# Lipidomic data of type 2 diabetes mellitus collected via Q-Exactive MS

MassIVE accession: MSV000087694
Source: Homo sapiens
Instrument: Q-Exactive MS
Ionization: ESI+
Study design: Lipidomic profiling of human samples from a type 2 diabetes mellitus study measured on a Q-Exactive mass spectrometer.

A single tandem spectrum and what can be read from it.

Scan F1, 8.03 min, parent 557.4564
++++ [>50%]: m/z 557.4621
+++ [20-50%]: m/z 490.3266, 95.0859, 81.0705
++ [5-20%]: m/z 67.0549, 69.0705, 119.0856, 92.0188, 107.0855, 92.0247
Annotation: Low-mass fragments fit 119.0856 C9H11+, 107.0855 C8H11+, 95.0859 C7H11+, 92.0247 C4H2N3+, 81.0705 C6H9+, 69.0705 C5H9+, 67.0549 C5H7+.
